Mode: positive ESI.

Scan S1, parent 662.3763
79.0548 184 C6H7+
81.0704 211 C6H9+
83.0497 234 C5H7O+
83.0861 176 C6H11+
93.0703 263 C7H9+
95.0497 194 C6H7O+
95.0860 220 C7H11+
97.1015 315 C7H13+
107.0859 347 C8H11+
109.1015 263 C8H13+
119.0857 165 C9H11+
121.1015 187
123.0806 188
125.0962 697
131.0857 176 C10H11+
133.1011 174 C10H13+
145.1013 163 C11H13+
149.0959 246 C10H13O+
153.0910 200 C9H13O2+
161.0962 143 C11H13O+
163.1117 186 C11H15O+
167.1069 154 C10H15O2+
189.1122 473 C9H17O4+
213.1150 239 C14H15NO+•
227.1272 999 C12H19O4+
245.1416 165 C15H19NO2+•
439.2333 172 C23H35O8+
457.2414 140
Result: Best ion formula, uncertain: C32H56NO13+. A better scan would help confirm this. (p = 0.67). RT 279 s.

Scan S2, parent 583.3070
81.0704 19 C6H9+
83.0861 39 C6H11+
93.0703 21 C7H9+
95.0861 26 C7H11+
97.1015 51 C7H13+
99.0444 26 C5H7O2+
107.0859 38 C8H11+
109.1015 19 C8H13+
111.0807 27 C7H11O+
123.0420 23 C5H8NaO2+
123.0808 20
125.0963 92
135.0803 20
143.1083 21
153.0906 26 C9H13O2+
183.0995 47 C8H16NaO3+
189.1121 49 C9H17O4+
197.0784 47 C8H14NaO4+
211.0940 78 C9H16NaO4+
213.1121 35 C11H17O4+
227.1275 87 C12H19O4+
395.2037 143 C19H32NaO7+ loss of C9H16O4
396.2065 35
409.2191 79 C20H34NaO7+ loss of C8H14O4
410.2226 20
423.1974 61
437.2152 25 C21H34NaO8+ loss of C7H14O3
583.3081 999 precursor
Result: Best ion formula, uncertain: C28H48NaO11+. (p = 0.57). RT 279 s.

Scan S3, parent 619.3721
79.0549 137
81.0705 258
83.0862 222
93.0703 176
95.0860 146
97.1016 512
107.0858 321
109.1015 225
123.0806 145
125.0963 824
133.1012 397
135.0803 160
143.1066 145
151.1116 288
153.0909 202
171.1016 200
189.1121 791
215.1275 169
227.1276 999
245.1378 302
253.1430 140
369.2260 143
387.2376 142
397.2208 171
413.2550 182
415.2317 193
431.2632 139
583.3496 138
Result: By mass alone: 171.1016 C9H15O3+, 151.1116 C10H15O+, 143.1066 C8H15O2+, 133.1012 C10H13+, 109.1015 C8H13+, 107.0858 C8H11+, 97.1016 C7H13+, 95.0860 C7H11+, 93.0703 C7H9+, 83.0862 C6H11+, 81.0705 C6H9+, 79.0549 C6H7+. RT 279 s.

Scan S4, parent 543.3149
79.0548 193 C6H7+
81.0705 257 C6H9+
83.0498 207 C5H7O+
83.0861 436 C6H11+
93.0704 340 C7H9+
95.0860 325 C7H11+
97.0653 174 C6H9O+
97.1017 506 C7H13+
99.0445 302 C5H7O2+
101.0602 208 C5H9O2+
107.0859 449 C8H11+
109.0650 230 C7H9O+
109.1015 277 C8H13+
111.0807 332 C7H11O+
123.0806 225
125.0962 999
127.1119 198 C8H15O+
133.1012 207 C10H13+
135.0804 180
143.1068 297 C8H15O2+
153.0910 207 C9H13O2+
175.0987 300
189.1121 612 C9H17O4+
213.1151 204
217.1462 171
227.1275 574 C12H19O4+
355.2115 208 C19H31O6+ loss of C9H16O4
525.3041 195 C28H45O9+ loss of H2O
Result: Best ion formula, uncertain: C28H47O10+. (p = 0.88). RT 280 s.

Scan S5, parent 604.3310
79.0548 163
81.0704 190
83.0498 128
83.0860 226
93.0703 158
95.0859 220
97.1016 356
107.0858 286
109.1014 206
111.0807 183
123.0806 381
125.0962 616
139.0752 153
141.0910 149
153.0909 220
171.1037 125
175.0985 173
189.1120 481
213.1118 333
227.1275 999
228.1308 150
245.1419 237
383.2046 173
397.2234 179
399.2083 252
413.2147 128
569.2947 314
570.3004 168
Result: Mass differences fit H2O + NH3 to 569.2947. By mass alone: 141.0910 C8H13O2+, 111.0807 C7H11O+, 109.1014 C8H13+, 107.0858 C8H11+, 97.1016 C7H13+, 95.0859 C7H11+, 93.0703 C7H9+, 83.0860 C6H11+, 83.0498 C5H7O+, 81.0704 C6H9+, 79.0548 C6H7+. RT 280 s.

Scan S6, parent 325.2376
81.0704 225 C6H9+
83.0861 118 C6H11+
93.0704 319 C7H9+
95.0860 280 C7H11+
97.1015 127 C7H13+
98.9846 999
99.0445 123 C5H7O2+
105.0702 125 C8H9+
107.0859 293 C8H11+
109.0651 127 C7H9O+
109.1016 184 C8H13+
119.0858 171 C9H11+
121.1014 176
123.0806 152
125.0961 158
127.1119 162 C8H15O+ loss of C11H18O3
133.1012 142 C10H13+ loss of C9H20O4
135.0805 247
139.1119 134 C9H15O+ loss of C10H18O3
147.1169 294 C11H15+ loss of C8H18O4
153.0910 306 C9H13O2+ loss of C10H20O2
174.9922 237
189.1299 143
193.1224 125 C12H17O2+ loss of C7H16O2
207.1378 163 C13H19O2+ loss of C6H14O2
289.2206 255
291.1951 165 C18H27O3+ loss of CH6O
307.2317 112
Result: Ion C19H33O4+, likely [M+H]+ of C19H32O4; structure open. (p = 0.90). RT 281 s.

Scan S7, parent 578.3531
83.0861 555 C6H11+
97.1016 550 C7H13+
107.0858 288 C8H11+
111.0807 319 C7H11O+
125.0962 978
129.0911 197 C7H13O2+
143.1065 178 C8H15O2+
153.0907 143 C9H13O2+
157.0862 182 C8H13O3+
171.1016 180 C9H15O3+
175.0965 489 C8H15O4+
189.1120 998 C9H17O4+
213.1119 490 C11H17O4+
227.1274 999 C12H19O4+
228.1310 165
231.1219 159 C11H19O5+
245.1379 413 C12H21O5+
355.2111 473 C19H31O6+
369.2263 264 C20H33O6+
373.2217 621 C19H33O7+
383.2054 155
387.2370 324 C20H35O7+ loss of C8H17NO4
401.2164 389 C20H33O8+ loss of C8H19NO3
415.2325 244 C21H35O8+ loss of C7H17NO3
525.3044 438 C28H45O9+ loss of 2 H2O + NH3
526.3085 164
543.3148 401 C28H47O10+ loss of H2O + NH3
544.3191 167
Result: Best ion formula, uncertain: C28H52NO11+. RT 281 s.

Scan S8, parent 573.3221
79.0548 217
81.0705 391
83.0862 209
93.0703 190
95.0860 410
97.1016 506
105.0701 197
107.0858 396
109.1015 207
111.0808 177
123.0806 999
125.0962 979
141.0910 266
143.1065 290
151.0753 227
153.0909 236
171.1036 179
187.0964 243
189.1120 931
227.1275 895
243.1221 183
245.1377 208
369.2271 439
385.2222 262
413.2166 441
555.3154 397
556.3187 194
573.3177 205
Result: By mass alone: 143.1065 C8H15O2+, 141.0910 C8H13O2+, 111.0808 C7H11O+, 109.1015 C8H13+, 107.0858 C8H11+, 105.0701 C8H9+, 97.1016 C7H13+, 95.0860 C7H11+, 93.0703 C7H9+, 83.0862 C6H11+, 81.0705 C6H9+, 79.0548 C6H7+. Ranked ion formulas (unconfirmed): C27H50NaO11+, score 0.10. RT 282 s.

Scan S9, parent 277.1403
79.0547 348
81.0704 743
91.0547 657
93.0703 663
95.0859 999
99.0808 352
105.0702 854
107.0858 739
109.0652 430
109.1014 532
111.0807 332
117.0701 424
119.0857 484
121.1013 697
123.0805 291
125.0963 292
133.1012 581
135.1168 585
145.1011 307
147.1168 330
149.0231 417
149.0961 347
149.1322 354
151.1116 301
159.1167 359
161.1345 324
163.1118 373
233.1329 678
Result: By mass alone: 163.1118 C11H15O+, 151.1116 C10H15O+, 149.1322 C11H17+, 149.0961 C10H13O+, 147.1168 C11H15+, 135.1168 C10H15+, 133.1012 C10H13+, 119.0857 C9H11+, 111.0807 C7H11O+, 109.1014 C8H13+, 109.0652 C7H9O+, 107.0858 C8H11+, 105.0702 C8H9+, 99.0808 C6H11O+, 95.0859 C7H11+, 93.0703 C7H9+, 91.0547 C7H7+, 81.0704 C6H9+, 79.0547 C6H7+. Possible markers: 91.0547 (benzyl or tropylium). Ranked ion formulas (unconfirmed): C12H25N2OS2+, score 0.17. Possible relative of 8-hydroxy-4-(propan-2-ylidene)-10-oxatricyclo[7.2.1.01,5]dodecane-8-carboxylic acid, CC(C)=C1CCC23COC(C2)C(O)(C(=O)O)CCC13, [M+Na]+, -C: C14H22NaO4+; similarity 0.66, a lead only. RT 282 s.

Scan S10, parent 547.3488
79.0548 139 C6H7+
81.0704 96 C6H9+
83.0860 170 C6H11+
97.1016 657 C7H13+
98.1048 51
107.0858 229 C8H11+
125.0962 999
126.0995 95
135.0804 58
143.1066 207 C8H15O2+
153.0909 121 C9H13O2+
171.1014 115 C9H15O3+
189.1119 787 C9H17O4+
190.1153 87
199.1327 96 C11H19O3+
217.1432 172 C11H21O4+
227.1275 236 C12H19O4+
245.1380 220 C12H21O5+
267.1950 54 C16H27O3+
359.2423 220 C19H35O6+ loss of C9H16O4
360.2461 58
369.2268 260 C20H33O6+ loss of C8H18O4
370.2305 63
387.2372 527 C20H35O7+ loss of C8H16O3
388.2408 141
511.3257 98 C28H47O8+ loss of 2 H2O
529.3370 137 C28H49O9+ loss of H2O
530.3403 48
Result: Ion C28H51O10+, likely [M+H]+ of C28H50O10; structure open. (p = 0.85). RT 283 s.

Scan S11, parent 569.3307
79.0548 45 C6H7+
81.0705 54 C6H9+
83.0861 51 C6H11+
93.0703 52 C7H9+
95.0496 30 C6H7O+
95.0860 50 C7H11+
97.0652 33 C6H9O+
97.1016 112 C7H13+
99.0445 44 C5H7O2+
107.0858 76 C8H11+
109.0650 34 C7H9O+
109.1014 48 C8H13+
119.0856 31 C9H11+
123.0805 43
125.0962 159
143.1066 43 C8H15O2+
149.0960 30 C10H13O+
153.0909 39 C9H13O2+
181.1221 67 C11H17O2+
183.0997 75 C8H16NaO3+
189.1145 63
211.0938 62 C9H16NaO4+
227.1275 91 C12H19O4+
381.2246 151 C19H34NaO6+ loss of C9H16O4
382.2277 46
409.2188 179 C20H34NaO7+ loss of C8H16O3
410.2221 51
569.3293 999 precursor
Result: Ion C28H50NaO10+, likely [M+Na]+ of C28H50O10; structure open. Another ion of the same compound would help confirm this. (p = 0.86). RT 283 s.

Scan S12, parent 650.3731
81.0704 85 C6H9+
83.0861 99 C6H11+
93.0703 86 C7H9+
95.0859 78 C7H11+
97.1016 347 C7H13+
107.0859 145 C8H11+
109.1015 211 C8H13+
125.0962 583
153.0909 79 C9H13O2+
155.1065 127 C9H15O2+
171.1017 163 C9H15O3+
173.1173 188 C9H17O3+
184.0733 82
189.1120 624 C9H17O4+
227.1275 999 C12H19O4+
228.1310 176
245.1381 165 C12H21O5+
335.1819 118
397.2215 204 C21H33O7+
399.2365 204 C21H35O7+
415.2328 250 C21H35O8+
427.2322 257 C22H35O8+
445.2430 357 C22H37O9+
446.2471 119
551.3204 87 C30H47O9+ loss of CH9NO4
569.3312 142 C30H49O10+ loss of CH7NO3
570.3358 77
615.3386 91 C31H51O12+ loss of H2O + NH3
Result: Best ion formula, uncertain: C31H56NO13+. RT 283 s.

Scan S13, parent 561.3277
81.0705 205 C6H9+
83.0496 193 C5H7O+
83.0861 407 C6H11+
93.0704 195 C7H9+
95.0860 275 C7H11+
97.0653 149 C6H9O+
97.1016 457 C7H13+
99.0444 175 C5H7O2+
107.0858 359 C8H11+
109.1017 213 C8H13+
111.0808 278 C7H11O+
123.0805 180
125.0962 984
143.1065 192 C8H15O2+
153.0910 172 C9H13O2+
175.0967 347 C8H15O4+
189.1123 650 C9H17O4+
213.1117 393 C11H17O4+
217.1427 168 C11H21O4+
227.1276 999 C12H19O4+
245.1379 295 C12H21O5+
355.2114 230 C19H31O6+
357.1902 141 C18H29O7+
373.2231 246 C19H33O7+ loss of C9H16O4
401.2171 157 C20H33O8+ loss of C8H16O3
447.2744 147 C26H39O6+ loss of C2H10O5
525.3067 158 C28H45O9+ loss of 2 H2O
543.3220 156
Result: Best ion formula, uncertain: C28H49O11+. RT 283 s.

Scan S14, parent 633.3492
79.0549 83 C6H7+
81.0704 113 C6H9+
83.0861 157 C6H11+
93.0704 99 C7H9+
95.0495 83 C6H7O+
95.0857 94 C7H11+
97.1016 392 C7H13+
107.0858 191 C8H11+
109.1015 273 C8H13+
111.0805 89 C7H11O+
119.0858 84 C9H11+
121.1014 87
125.0962 698
135.0803 110
153.0909 97 C9H13O2+
155.1066 100 C9H15O2+
171.1016 141 C9H15O3+
173.1174 192 C9H17O3+
189.1120 656 C9H17O4+
227.1275 999 C12H19O4+
228.1313 147
245.1422 152
397.2220 176 C21H33O7+
399.2368 171 C21H35O7+
415.2329 181 C21H35O8+
427.2319 242 C22H35O8+
445.2434 257 C22H37O9+ loss of C9H16O4
569.3331 165 C30H49O10+ loss of CH2O2 + H2O
Result: Best ion formula, uncertain: C31H53O13+. Another ion of the same compound would help confirm this. (p = 0.78). RT 283 s.

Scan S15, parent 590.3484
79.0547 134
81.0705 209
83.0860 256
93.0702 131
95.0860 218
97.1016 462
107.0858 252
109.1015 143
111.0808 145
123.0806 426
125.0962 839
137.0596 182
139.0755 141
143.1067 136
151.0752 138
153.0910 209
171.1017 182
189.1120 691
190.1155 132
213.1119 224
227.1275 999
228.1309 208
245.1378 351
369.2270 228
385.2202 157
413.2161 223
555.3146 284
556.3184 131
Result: By mass alone: 171.1017 C9H15O3+, 143.1067 C8H15O2+, 111.0808 C7H11O+, 109.1015 C8H13+, 107.0858 C8H11+, 97.1016 C7H13+, 95.0860 C7H11+, 93.0702 C7H9+, 83.0860 C6H11+, 81.0705 C6H9+, 79.0547 C6H7+. RT 283 s.

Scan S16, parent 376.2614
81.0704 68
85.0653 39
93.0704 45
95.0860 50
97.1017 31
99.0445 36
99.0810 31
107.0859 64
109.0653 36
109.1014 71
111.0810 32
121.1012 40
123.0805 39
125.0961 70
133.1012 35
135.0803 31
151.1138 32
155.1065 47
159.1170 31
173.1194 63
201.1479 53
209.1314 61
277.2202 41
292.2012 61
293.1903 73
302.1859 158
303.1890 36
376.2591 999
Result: By mass alone: 159.1170 C12H15+, 155.1065 C9H15O2+, 133.1012 C10H13+, 111.0810 C7H11O+, 109.1014 C8H13+, 109.0653 C7H9O+, 107.0859 C8H11+, 99.0810 C6H11O+, 99.0445 C5H7O2+, 97.1017 C7H13+, 95.0860 C7H11+, 93.0704 C7H9+, 85.0653 C5H9O+, 81.0704 C6H9+. RT 284 s.

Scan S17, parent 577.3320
81.0705 161 C6H9+
83.0498 153 C5H7O+
83.0860 170 C6H11+
85.0653 125 C5H9O+
93.0704 180 C7H9+
95.0496 140 C6H7O+
95.0859 289 C7H11+
97.0653 141 C6H9O+
97.1015 192 C7H13+
99.0443 138 C5H7O2+
107.0858 217 C8H11+
109.0650 139 C7H9O+
109.1015 190 C8H13+
111.0808 168 C7H11O+
121.1012 155
123.0807 162
125.0962 433
133.1011 146 C10H13+
143.1068 148 C8H15O2+
165.0907 134 C10H13O2+
189.1143 196
193.1212 153
213.1117 146 C11H17O4+
227.1309 253
245.1417 126
363.2145 286 C19H32NaO5+
435.2350 151 C22H36NaO7+ loss of C8H14O2
577.3324 999 precursor
Result: Best ion formula, uncertain: C30H50NaO9+. The call may need more than this one scan. (p = 0.68). RT 284 s.

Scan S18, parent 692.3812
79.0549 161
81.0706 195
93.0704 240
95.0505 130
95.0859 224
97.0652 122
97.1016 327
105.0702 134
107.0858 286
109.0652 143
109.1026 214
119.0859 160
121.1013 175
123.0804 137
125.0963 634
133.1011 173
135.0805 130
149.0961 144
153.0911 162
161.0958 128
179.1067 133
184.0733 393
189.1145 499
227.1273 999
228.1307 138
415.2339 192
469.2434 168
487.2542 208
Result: By mass alone: 149.0961 C10H13O+, 133.1011 C10H13+, 119.0859 C9H11+, 109.0652 C7H9O+, 107.0858 C8H11+, 105.0702 C8H9+, 97.1016 C7H13+, 97.0652 C6H9O+, 95.0859 C7H11+, 93.0704 C7H9+, 81.0706 C6H9+, 79.0549 C6H7+. RT 285 s.

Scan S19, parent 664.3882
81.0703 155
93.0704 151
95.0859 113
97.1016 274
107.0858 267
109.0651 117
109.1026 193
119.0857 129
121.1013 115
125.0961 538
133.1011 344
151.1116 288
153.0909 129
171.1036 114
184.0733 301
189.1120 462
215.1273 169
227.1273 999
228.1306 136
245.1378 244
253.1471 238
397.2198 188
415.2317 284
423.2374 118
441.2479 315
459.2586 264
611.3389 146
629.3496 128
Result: By mass alone: 151.1116 C10H15O+, 133.1011 C10H13+, 119.0857 C9H11+, 109.0651 C7H9O+, 107.0858 C8H11+, 97.1016 C7H13+, 95.0859 C7H11+, 93.0704 C7H9+, 81.0703 C6H9+. RT 285 s.

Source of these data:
Organism: Homo sapiens
MS platform: Q Exactive
Preparation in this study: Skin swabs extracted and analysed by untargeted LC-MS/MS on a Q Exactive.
Material: skin swab
Project: MS Person Group 2
Accession: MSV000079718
